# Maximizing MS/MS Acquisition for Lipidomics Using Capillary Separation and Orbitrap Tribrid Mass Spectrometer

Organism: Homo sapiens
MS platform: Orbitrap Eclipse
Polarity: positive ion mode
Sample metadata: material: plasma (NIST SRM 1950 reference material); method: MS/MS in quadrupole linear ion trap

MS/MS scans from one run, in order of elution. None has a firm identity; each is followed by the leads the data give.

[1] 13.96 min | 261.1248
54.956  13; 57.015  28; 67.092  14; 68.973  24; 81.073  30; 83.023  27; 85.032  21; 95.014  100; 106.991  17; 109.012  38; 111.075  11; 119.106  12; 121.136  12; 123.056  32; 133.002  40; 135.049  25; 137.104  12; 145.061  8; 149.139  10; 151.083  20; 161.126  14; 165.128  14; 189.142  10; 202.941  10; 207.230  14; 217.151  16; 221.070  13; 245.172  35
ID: No formula scored well. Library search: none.

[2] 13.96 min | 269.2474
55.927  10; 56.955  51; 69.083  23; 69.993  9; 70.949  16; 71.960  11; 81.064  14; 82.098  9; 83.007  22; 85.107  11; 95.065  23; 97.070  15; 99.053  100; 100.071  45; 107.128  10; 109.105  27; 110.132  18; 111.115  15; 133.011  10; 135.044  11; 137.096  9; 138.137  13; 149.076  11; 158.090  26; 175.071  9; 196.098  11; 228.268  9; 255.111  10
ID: Best ion formula, uncertain: C17H33O2+. Some main peaks are unassigned, so the spectrum may be mixed.

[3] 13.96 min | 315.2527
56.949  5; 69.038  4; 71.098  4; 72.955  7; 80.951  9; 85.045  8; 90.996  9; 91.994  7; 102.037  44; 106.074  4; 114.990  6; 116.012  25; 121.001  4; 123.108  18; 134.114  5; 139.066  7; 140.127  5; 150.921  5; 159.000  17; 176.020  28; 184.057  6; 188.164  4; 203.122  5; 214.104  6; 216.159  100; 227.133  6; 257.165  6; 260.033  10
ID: Best ion formula, uncertain: C18H35O4+. A better scan would help confirm this. Some main peaks are unassigned, so the spectrum may be mixed.

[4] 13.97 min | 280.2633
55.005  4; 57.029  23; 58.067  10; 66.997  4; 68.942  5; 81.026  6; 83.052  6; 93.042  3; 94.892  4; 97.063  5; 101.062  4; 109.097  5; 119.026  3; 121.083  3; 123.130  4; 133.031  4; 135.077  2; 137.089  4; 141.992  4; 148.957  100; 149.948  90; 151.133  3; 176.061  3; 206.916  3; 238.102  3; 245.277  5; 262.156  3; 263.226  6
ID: Best ion formula, uncertain: C18H34NO+. Some main peaks are unassigned, so the spectrum may be mixed.

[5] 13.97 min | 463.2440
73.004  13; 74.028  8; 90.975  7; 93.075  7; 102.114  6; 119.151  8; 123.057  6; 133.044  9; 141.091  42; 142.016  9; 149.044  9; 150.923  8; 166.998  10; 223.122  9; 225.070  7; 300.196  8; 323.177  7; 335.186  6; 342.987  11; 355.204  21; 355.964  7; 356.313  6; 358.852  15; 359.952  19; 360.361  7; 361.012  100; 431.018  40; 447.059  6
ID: No formula scored well. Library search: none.

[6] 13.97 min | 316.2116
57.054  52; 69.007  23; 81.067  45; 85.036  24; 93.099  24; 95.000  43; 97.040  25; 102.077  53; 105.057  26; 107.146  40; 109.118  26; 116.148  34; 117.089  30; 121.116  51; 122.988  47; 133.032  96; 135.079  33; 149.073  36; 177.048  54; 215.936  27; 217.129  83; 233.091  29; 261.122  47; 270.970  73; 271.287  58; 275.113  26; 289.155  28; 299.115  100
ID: Best ion formula, uncertain: C16H30NO5+. Some main peaks are unassigned, so the spectrum may be mixed.

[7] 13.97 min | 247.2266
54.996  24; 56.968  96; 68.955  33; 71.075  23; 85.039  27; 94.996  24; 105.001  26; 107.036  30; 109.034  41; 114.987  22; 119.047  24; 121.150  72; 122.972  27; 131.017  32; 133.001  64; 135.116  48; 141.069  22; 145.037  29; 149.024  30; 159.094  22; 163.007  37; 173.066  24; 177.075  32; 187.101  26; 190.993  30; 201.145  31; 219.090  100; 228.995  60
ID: No formula scored well. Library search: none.

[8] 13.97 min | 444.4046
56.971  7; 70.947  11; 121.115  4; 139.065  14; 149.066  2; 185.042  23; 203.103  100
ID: Ion formula C26H54NO4+; adduct and structure open. A better scan would help confirm this. Some main peaks are unassigned, so the spectrum may be mixed.

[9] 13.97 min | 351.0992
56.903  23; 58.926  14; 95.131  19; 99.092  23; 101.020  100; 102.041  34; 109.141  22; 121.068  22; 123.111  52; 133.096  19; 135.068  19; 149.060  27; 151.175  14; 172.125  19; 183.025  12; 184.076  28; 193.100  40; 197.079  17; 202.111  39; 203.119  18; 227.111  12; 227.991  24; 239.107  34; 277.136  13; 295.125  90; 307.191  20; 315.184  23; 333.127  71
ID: No formula scored well. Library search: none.

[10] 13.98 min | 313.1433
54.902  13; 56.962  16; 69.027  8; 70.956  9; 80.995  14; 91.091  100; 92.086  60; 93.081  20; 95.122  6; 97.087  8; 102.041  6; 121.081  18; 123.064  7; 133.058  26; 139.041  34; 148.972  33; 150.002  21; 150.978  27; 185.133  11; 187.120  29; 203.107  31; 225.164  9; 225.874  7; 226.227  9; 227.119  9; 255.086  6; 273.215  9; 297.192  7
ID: Ion formula C19H21O4+; adduct and structure open. A better scan would help confirm this. Some main peaks are unassigned, so the spectrum may be mixed.

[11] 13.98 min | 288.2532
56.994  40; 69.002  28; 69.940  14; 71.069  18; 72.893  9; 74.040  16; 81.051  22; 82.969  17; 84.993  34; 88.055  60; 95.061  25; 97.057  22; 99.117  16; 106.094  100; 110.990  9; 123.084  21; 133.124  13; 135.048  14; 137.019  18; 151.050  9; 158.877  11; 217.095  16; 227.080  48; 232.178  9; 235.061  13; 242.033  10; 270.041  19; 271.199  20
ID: Best ion formula, uncertain: C16H34NO3+. Some main peaks are unassigned, so the spectrum may be mixed.

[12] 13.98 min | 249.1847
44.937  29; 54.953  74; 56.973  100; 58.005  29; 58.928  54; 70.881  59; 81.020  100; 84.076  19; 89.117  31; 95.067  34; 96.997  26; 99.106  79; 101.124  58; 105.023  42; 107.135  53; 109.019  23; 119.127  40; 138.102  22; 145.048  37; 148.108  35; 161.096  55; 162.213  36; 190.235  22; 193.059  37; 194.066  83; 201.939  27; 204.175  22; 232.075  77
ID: No formula scored well. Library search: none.

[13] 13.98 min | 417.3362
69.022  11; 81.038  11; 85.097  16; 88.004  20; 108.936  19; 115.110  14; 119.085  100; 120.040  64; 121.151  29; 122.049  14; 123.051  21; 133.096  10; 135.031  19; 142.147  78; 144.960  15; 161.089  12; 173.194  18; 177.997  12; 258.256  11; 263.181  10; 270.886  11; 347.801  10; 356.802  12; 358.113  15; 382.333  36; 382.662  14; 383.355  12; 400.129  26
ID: Ion formula C27H45O3+; adduct and structure open. Some main peaks are unassigned, so the spectrum may be mixed.

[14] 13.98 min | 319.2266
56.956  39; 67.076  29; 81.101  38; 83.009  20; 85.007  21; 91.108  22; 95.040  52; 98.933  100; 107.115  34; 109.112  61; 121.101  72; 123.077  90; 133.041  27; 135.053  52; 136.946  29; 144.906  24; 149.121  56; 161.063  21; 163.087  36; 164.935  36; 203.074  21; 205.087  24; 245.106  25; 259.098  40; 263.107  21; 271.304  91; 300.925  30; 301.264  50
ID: No formula scored well. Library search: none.

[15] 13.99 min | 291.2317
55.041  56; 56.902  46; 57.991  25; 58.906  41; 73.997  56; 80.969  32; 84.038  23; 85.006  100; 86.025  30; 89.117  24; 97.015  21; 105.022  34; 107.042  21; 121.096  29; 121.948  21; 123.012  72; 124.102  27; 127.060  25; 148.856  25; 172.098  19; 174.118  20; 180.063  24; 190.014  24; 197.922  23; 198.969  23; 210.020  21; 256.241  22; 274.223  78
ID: Best ion formula, uncertain: C19H31O2+. Some main peaks are unassigned, so the spectrum may be mixed.
